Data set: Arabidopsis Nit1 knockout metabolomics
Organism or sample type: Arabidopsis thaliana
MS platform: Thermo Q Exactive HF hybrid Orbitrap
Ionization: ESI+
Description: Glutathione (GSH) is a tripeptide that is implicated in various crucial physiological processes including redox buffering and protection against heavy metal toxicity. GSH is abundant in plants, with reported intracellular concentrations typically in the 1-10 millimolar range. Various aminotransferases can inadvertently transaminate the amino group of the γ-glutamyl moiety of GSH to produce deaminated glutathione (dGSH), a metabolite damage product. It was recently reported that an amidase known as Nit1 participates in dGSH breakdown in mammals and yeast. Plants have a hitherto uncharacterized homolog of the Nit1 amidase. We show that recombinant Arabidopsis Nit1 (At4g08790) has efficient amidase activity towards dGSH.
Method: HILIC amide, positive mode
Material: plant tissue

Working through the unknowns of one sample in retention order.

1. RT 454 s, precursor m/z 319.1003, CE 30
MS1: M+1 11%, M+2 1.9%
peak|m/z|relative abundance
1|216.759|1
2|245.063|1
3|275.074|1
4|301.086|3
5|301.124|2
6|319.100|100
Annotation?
Ion C11H20NaO9+, likely [M+Na]+ of C11H20O9; structure open.

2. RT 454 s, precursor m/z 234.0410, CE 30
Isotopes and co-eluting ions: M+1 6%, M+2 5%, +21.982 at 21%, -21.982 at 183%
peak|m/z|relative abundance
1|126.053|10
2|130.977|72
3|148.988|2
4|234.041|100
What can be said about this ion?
Best ion formula, uncertain: C6H13NNaO5S+. Confidence 0.65.
Peaks: 126.053 C4H9NNaO2+; 130.977 C2H4NaO3S+; 234.041 C6H13NNaO5S+ (precursor)
Possible structures for C6H13NO5S [M+Na]+ (probability): C[N+](C)(CCS(=O)(=O)O)CC(=O)[O-] (in silico): 15%; other: 85%

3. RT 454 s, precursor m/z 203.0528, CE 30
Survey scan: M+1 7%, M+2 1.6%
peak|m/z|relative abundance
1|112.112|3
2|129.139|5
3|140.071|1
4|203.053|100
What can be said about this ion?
Best ion formula, uncertain: C6H12NaO6+. A better scan would help confirm this.

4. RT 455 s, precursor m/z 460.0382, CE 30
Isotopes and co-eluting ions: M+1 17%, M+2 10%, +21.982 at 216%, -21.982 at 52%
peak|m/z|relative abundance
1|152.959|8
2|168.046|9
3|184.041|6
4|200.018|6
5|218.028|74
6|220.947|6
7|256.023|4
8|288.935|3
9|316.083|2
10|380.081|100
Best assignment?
Likely Glucoraphanin, C[S+]([O-])CCCCC(=NOS(=O)(=O)O)SC1OC(CO)C(O)C(O)C1O (C12H23NO10S3, [M+Na]+). Likely class: Organooxygen compounds. Confidence 0.82.
Peaks: 184.041 C6H11NNaO2S+; 380.081 C12H23NNaO7S2+ loss of SO3
Possible structures for C12H23NO10S3 [M+Na]+ (probability): Glucoraphanin, C[S+]([O-])CCCCC(=NOS(=O)(=O)O)SC1OC(CO)C(O)C(O)C1O: 82%; other: 18%

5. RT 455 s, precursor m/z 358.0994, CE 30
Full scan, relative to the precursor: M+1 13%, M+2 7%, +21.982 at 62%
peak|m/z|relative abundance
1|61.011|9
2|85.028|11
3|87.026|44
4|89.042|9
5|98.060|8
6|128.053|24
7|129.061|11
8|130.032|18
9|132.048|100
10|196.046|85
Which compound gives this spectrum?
[M+H]+ of C12H23NO7S2; a weak lead is CS(=O)CCCCC(=NO)SC1OC(CO)C(O)C(O)C1O or something close to it. Likely class: Organooxygen compounds. Confidence 0.54.
Peaks: 61.011 C2H5S+; 85.028 C4H5O2+; 87.026 C4H7S+; 89.042 C4H9S+; 98.060 C5H8NO+; 128.053 C6H10NS+; 130.032 C5H8NOS+; 132.048 C5H10NOS+; 196.046 C6H14NO2S2+
Possible structures for C12H23NO7S2 [M+H]+ (probability): CS(=O)CCCCC(=NO)SC1OC(CO)C(O)C(O)C1O: 40%; other: 60%

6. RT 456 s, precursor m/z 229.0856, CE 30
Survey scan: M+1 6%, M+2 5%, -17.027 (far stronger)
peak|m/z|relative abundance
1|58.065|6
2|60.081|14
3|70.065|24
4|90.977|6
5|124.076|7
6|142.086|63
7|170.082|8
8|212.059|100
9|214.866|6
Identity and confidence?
Mass differences fit NH3 to 212.059. By mass alone: 124.076 C7H10NO+, 70.065 C4H8N+, 60.081 C3H10N+, 58.065 C3H8N+. Formula candidates: C8H14N4O2P+ 0.09. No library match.

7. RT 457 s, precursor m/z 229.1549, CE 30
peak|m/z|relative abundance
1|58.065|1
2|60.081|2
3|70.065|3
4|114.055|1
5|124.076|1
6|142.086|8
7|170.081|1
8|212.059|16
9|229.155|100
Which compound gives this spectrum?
Best ion formula, uncertain: C11H21N2O3+. The spectrum may be mixed.

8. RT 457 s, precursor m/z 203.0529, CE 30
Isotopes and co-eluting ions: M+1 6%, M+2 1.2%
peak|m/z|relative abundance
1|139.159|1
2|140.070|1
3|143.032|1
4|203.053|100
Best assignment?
Ion C6H12NaO6+, likely [M+Na]+ of C6H12O6; structure open.

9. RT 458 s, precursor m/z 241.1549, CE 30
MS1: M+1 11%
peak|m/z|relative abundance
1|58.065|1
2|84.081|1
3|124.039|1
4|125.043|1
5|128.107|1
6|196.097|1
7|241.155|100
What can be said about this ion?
Best ion formula, uncertain: C12H21N2O3+. Confidence 0.57.
Peaks: 58.065 C3H8N+; 84.081 C5H10N+; 124.039 C6H6NO2+; 128.107 C7H14NO+; 196.097 C10H14NO3+ loss of C2H7N; 241.155 C12H21N2O3+ (precursor)

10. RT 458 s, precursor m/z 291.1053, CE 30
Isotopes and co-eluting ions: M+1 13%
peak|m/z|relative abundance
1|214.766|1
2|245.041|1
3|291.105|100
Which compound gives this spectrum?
Best ion formula, uncertain: C10H20NaO8+. This ion alone may not settle the call.

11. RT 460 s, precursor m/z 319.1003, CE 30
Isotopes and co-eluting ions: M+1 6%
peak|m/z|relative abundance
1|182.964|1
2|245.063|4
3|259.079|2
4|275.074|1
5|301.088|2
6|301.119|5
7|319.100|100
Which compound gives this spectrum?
Ion C11H20NaO9+, likely [M+Na]+ of C11H20O9; structure open.

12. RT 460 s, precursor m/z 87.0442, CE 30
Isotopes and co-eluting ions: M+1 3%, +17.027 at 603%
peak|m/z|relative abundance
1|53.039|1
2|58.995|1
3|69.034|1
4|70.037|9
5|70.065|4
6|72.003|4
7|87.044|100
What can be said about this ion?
Mass differences fit H2O to 69.034. By mass alone: 69.034 C4H5O+, 53.039 C4H5+. No formula scored well. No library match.

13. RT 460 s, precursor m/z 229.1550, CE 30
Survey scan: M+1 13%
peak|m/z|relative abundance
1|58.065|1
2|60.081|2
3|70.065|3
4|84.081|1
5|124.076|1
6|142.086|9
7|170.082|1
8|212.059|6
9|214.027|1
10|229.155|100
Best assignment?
Best ion formula, uncertain: C11H21N2O3+. Likely class: Carboxylic acids and derivatives. Confidence 0.88.
Peaks: 58.065 C3H8N+; 60.081 C3H10N+; 70.065 C4H8N+; 84.081 C5H10N+; 124.076 C7H10NO+; 142.086 C7H12NO2+ loss of C4H9NO; 170.082 C8H12NO3+ loss of C3H9N; 229.155 C11H21N2O3+ (precursor)
Possible structures for C11H20N2O3 [M]+ (probability): Tmap, CC(C(=O)N1CCCC1C(=O)[O-])[N+](C)(C)C: 10%; other: 90%

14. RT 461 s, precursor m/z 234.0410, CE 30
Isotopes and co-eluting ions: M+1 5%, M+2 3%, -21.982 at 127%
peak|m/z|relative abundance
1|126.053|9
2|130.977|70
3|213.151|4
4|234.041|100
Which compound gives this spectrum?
Best ion formula, uncertain: C6H13NNaO5S+. Confidence 0.65.
Peaks: 126.053 C4H9NNaO2+; 130.977 C2H4NaO3S+; 234.041 C6H13NNaO5S+ (precursor)
Possible structures for C6H13NO5S [M+Na]+ (probability): C[N+](C)(CCS(=O)(=O)O)CC(=O)[O-] (in silico): 15%; other: 85%

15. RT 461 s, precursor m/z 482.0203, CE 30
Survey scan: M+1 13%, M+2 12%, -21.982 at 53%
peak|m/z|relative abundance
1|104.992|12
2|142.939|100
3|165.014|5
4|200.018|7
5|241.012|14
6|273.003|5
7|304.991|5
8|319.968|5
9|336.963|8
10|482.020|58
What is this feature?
No formula scored well. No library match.

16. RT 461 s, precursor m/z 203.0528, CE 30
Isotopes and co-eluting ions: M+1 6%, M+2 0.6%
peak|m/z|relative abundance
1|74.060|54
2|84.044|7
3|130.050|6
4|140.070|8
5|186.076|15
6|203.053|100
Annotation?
Best ion formula, uncertain: C6H12NaO6+.

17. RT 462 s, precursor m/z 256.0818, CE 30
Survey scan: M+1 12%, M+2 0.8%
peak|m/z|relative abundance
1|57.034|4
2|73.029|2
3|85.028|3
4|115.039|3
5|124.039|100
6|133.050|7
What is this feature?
Likely ribosylnicotinic acid, O=C([O-])c1ccc[n+](C2OC(CO)C(O)C2O)c1 (C11H14NO6, [M]+). Likely class: Organooxygen compounds. Confidence 0.83.
Peaks: 124.039 C6H6NO2+; 133.050 C5H9O4+
Possible structures for C11H13NO6 [M]+ (probability): ribosylnicotinic acid, O=C([O-])c1ccc[n+](C2OC(CO)C(O)C2O)c1: 83%; other: 17%

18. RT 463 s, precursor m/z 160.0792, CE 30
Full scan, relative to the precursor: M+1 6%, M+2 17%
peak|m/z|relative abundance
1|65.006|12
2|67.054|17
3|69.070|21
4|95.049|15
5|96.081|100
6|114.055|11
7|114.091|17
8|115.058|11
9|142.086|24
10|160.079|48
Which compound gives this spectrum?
Ion C7H14NOS+, likely [M+H]+ of C7H13NOS; structure open. Confidence 0.87.
Peaks: 65.006 CH5OS+ loss of C6H9N; 67.054 C5H7+ loss of C2H7NOS; 69.070 C5H9+ loss of C2H5NOS; 95.049 C6H7O+ loss of CH7NS; 96.081 C6H10N+ loss of CH4OS; 114.091 C6H12NO+ loss of CH2S; 115.058 C6H11S+ loss of CH3NO; 160.079 C7H14NOS+ (precursor)
Possible structures for C7H13NOS [M+H]+ (probability): 6-methylsulfinylhexanenitrile, C[S+]([O-])CCCCCC#N: 40%; 6-(methylthio)hexanenitrile oxide, CSCCCCCC#[N+][O-]: 9%; other: 51%

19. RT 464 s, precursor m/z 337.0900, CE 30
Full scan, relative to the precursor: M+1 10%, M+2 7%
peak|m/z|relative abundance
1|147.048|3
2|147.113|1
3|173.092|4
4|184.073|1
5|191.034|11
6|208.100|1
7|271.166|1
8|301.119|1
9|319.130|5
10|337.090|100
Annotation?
Best ion formula, uncertain: C11H22KO9+. This ion alone may not settle the call.

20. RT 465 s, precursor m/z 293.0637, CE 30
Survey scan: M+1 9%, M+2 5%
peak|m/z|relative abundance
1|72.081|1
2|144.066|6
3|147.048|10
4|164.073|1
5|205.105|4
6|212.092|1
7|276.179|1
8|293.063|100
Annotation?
Composition C9H18KO8+; not identified further. This ion alone may not settle the call.

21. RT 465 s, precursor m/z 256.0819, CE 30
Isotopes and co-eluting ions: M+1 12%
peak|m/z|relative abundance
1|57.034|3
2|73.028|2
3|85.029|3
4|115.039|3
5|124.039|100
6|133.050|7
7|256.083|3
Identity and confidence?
Likely ribosylnicotinic acid, O=C([O-])c1ccc[n+](C2OC(CO)C(O)C2O)c1 (C11H14NO6, [M]+). Confidence 0.83.
Peaks: 124.039 C6H6NO2+; 133.050 C5H9O4+; 256.083 C11H14NO6+ (precursor)
Possible structures for C11H13NO6 [M]+ (probability): ribosylnicotinic acid, O=C([O-])c1ccc[n+](C2OC(CO)C(O)C2O)c1: 83%; other: 17%

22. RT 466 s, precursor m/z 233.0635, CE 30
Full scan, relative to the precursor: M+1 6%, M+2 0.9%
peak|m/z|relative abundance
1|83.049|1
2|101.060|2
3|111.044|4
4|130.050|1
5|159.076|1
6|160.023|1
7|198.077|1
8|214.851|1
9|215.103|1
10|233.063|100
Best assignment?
Composition C7H14NaO7+; not identified further. This ion alone may not settle the call.

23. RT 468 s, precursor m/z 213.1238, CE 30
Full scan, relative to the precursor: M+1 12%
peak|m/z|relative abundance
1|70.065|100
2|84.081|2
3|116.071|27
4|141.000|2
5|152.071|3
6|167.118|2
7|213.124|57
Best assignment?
[M+H]+ of C10H16N2O3; probably Pro-Pro, O=C(O)C1CCCN1C(=O)C1CCCN1 or a near isomer. Likely class: Carboxylic acids and derivatives. Confidence 0.74.
Peaks: 70.065 C4H8N+; 116.071 C5H10NO2+ loss of C5H7NO; 213.124 C10H17N2O3+ (precursor)
Possible structures for C10H16N2O3 [M+H]+ (probability): Pro-Pro, O=C(O)C1CCCN1C(=O)C1CCCN1: 74%; other: 26%

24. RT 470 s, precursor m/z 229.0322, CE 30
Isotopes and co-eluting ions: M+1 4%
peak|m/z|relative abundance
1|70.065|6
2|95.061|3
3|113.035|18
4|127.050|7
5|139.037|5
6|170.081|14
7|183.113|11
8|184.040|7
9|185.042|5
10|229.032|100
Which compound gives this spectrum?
Mass differences fit CO2 to 185.042. By mass alone: 113.035 C4H5N2O2+. No formula scored well. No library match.

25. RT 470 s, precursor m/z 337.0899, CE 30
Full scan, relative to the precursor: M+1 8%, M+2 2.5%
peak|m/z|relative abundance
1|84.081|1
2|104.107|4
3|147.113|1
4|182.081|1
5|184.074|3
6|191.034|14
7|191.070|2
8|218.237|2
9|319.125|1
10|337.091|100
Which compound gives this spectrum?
Composition C11H22KO9+; not identified further. This ion alone may not settle the call.

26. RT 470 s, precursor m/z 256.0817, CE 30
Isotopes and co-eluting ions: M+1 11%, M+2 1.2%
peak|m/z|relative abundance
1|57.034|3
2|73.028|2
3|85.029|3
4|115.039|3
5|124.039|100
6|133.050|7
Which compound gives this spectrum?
Likely ribosylnicotinic acid, O=C([O-])c1ccc[n+](C2OC(CO)C(O)C2O)c1 (C11H14NO6, [M]+). Likely class: Organooxygen compounds. Confidence 0.83.
Peaks: 124.039 C6H6NO2+; 133.050 C5H9O4+
Possible structures for C11H13NO6 [M]+ (probability): ribosylnicotinic acid, O=C([O-])c1ccc[n+](C2OC(CO)C(O)C2O)c1: 83%; other: 17%

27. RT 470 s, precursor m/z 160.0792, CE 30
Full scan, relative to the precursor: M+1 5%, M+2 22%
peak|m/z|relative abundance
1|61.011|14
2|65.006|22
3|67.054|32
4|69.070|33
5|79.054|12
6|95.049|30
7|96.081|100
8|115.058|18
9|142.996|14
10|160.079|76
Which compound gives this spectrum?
Tentatively 6-methylsulfinylhexanenitrile, C[S+]([O-])CCCCCC#N (C7H13NOS, [M+H]+). Confidence 0.51.
Peaks: 61.011 C2H5S+ loss of C5H9NO; 65.006 CH5OS+ loss of C6H9N; 67.054 C5H7+ loss of C2H7NOS; 69.070 C5H9+ loss of C2H5NOS; 79.054 C6H7+ loss of CH7NOS; 95.049 C6H7O+ loss of CH7NS; 96.081 C6H10N+ loss of CH4OS; 115.058 C6H11S+ loss of CH3NO; 160.079 C7H14NOS+ (precursor)
Possible structures for C7H13NOS [M+H]+ (probability): 6-methylsulfinylhexanenitrile, C[S+]([O-])CCCCCC#N: 51%; 6-(methylthio)hexanenitrile oxide, CSCCCCCC#[N+][O-]: 7%; other: 42%

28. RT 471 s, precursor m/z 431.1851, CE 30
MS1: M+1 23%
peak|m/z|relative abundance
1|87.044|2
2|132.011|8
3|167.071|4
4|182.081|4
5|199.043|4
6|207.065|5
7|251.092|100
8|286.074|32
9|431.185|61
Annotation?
Formula candidates: C19H31N2O7S+ 0.69. Top candidate: [M+H]+ of C19H30N2O7S. Assuming C19H31N2O7S+: main product ions: 286.074 C12H16NO5S+, 251.092 C13H15O5+, 207.065 C11H11O4+, 199.043 C9H11O3S+, 167.071 C9H11O3+, 132.011 C4H6NO2S+. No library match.

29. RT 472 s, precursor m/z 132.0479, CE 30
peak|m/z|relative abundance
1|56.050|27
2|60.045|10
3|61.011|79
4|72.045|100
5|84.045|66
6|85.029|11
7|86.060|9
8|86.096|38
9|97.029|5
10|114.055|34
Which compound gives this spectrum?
Mass differences fit CH4S to 84.045. By mass alone: 86.060 C4H8NO+, 84.045 C4H6NO+, 72.045 C3H6NO+, 60.045 C2H6NO+, 56.050 C3H6N+. No formula scored well. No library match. The spectrum may be mixed.

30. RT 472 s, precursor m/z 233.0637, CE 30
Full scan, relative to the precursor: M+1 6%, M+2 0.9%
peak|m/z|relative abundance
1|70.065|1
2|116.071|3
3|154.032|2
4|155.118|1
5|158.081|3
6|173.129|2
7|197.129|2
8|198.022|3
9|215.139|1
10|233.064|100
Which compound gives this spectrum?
By mass alone: 70.065 C4H8N+. No formula scored well. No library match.
